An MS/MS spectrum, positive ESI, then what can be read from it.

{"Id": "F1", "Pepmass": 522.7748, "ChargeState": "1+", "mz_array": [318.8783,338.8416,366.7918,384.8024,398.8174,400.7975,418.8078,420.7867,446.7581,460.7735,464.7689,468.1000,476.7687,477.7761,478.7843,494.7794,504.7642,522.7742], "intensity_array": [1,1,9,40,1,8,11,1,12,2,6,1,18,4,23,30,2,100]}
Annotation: Reads as inorganic or metal-containing ion. (p = 0.80). Elutes at 21 s.

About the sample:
Species: Escherichia coli
Mass spectrometer: Orbitrap Fusion Lumos
Preparation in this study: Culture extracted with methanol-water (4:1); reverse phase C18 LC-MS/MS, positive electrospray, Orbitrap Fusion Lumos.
Treatment: untreated
Material: bacterial culture
Genotype: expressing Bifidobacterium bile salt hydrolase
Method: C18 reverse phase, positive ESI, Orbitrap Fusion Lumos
Bile acid set: conjugated (TG)
Strain: BL21(DE3)
Extract: methanol-water (4:1)
Study: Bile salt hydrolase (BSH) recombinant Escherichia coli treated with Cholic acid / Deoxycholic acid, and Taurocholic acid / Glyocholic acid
Tags: Escherichia coli BL21 (DE3), Cholic Acid, Deoxycholic Acid, Taurochloric acid, Glyococholic acid, Bile salt hydrolase
MassIVE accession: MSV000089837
